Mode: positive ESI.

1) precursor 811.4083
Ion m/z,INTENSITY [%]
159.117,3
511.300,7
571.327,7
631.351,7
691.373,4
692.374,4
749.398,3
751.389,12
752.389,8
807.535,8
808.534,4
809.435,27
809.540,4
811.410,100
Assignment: Tentative composition C39H64NaO16+. This scan alone may not settle the call. Elutes at 389 s.

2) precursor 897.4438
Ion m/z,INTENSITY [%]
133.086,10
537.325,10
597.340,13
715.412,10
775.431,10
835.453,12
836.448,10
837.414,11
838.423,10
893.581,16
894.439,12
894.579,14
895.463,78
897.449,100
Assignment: Tentative composition C43H70NaO18+. This scan alone may not settle the call. Elutes at 389 s.

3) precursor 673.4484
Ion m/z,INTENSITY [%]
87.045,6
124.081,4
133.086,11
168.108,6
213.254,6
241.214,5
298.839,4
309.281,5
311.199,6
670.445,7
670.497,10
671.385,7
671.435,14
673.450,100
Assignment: Tentative composition C36H65O11+. This scan alone may not settle the call. Elutes at 390 s.

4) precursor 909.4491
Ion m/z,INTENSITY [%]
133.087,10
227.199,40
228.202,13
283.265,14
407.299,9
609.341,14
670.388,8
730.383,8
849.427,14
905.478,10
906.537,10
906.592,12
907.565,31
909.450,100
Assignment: Tentative composition C44H70NaO18+. This scan alone may not settle the call. Elutes at 391 s.

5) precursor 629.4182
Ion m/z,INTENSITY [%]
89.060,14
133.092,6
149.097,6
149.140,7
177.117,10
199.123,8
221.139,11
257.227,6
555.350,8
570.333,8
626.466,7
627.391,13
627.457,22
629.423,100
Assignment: Fragments with one fitting formula: 149.140 C5H17N4O+, 89.060 C4H9O2+. Often a marker: 89.060 (polyethylene glycol unit); isomers are possible. Elutes at 392 s.

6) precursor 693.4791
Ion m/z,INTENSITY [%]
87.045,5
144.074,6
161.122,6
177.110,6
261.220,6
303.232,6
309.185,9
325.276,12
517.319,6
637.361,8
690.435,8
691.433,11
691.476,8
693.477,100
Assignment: Tentative composition C36H69O12+. This scan alone may not settle the call. Elutes at 392 s.

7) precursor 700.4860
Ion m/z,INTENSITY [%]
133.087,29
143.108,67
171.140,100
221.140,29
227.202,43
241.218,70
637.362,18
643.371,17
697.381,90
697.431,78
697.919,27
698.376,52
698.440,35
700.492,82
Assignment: Not annotated. Elutes at 392 s.

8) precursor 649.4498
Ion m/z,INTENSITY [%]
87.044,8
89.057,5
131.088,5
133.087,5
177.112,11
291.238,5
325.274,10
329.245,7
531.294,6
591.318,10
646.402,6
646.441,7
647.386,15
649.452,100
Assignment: Tentative composition C32H66NaO11+. This scan alone may not settle the call. Elutes at 393 s.

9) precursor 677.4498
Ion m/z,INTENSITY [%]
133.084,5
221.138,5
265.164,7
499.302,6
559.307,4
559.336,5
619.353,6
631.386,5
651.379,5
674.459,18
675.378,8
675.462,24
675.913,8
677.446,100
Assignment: Unassigned. Elutes at 393 s.

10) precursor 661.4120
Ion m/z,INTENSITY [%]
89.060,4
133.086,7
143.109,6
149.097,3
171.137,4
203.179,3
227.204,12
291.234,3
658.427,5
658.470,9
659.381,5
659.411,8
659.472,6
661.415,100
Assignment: Tentative composition C34H61O12+. This scan alone may not settle the call. Elutes at 394 s.

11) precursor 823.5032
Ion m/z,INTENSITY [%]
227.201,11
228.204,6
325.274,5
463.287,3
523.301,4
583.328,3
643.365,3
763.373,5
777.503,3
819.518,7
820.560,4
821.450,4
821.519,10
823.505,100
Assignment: Ion formula C39H76NaO16+; adduct and structure open. This ion alone may not settle the call. Elutes at 395 s.

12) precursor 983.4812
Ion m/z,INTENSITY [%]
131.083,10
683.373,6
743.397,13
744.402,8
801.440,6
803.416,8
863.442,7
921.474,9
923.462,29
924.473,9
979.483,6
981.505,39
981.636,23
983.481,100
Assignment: Tentative composition C47H76NaO20+. Elutes at 395 s.

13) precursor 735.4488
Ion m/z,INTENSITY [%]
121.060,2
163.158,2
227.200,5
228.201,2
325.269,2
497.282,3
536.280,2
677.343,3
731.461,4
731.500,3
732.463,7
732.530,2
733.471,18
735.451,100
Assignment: Tentative composition C35H68NaO14+. This ion alone may not settle the call. Elutes at 396 s.

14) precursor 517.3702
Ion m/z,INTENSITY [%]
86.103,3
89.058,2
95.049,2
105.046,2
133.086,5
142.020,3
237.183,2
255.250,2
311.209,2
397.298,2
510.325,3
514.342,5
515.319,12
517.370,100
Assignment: Tentative composition C26H54NaO8+. Elutes at 396 s.

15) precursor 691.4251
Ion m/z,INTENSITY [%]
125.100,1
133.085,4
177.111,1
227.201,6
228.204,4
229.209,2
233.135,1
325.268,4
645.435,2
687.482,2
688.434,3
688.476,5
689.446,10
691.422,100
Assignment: Tentative composition C33H64NaO13+. This ion alone may not settle the call. Elutes at 397 s.

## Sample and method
Organism: Homo sapiens
Mass spectrometer: maXis
Study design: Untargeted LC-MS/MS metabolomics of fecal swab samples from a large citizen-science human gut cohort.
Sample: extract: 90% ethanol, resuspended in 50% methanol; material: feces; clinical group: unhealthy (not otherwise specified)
Study: AmericanGut3K dataset
Repository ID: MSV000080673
